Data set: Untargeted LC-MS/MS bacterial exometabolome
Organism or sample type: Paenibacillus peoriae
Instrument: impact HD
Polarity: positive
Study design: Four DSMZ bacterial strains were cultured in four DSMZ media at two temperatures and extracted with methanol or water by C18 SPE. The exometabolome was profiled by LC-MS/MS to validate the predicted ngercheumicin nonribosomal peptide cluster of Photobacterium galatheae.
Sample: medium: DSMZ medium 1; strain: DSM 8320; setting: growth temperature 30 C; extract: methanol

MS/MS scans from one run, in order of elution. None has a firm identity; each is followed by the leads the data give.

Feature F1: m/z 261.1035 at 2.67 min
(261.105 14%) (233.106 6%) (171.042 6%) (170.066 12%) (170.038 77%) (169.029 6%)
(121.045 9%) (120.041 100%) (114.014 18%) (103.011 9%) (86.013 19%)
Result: Precursor loses C3H9NO2 to 170.038. Formula candidates: C9H17N4O3S+ (57% of fragment height). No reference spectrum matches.

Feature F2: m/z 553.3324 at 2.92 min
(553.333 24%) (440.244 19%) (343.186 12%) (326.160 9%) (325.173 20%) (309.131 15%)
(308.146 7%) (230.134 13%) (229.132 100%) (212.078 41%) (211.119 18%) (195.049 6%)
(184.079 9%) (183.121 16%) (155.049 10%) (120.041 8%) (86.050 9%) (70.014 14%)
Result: No confident formula. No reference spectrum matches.

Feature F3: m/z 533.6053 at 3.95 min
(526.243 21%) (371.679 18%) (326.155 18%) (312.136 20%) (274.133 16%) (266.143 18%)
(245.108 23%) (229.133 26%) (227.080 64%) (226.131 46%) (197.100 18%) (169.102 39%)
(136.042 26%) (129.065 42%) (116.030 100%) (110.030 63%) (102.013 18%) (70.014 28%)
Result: By mass alone: 169.102 C13H13+. No confident formula. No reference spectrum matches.
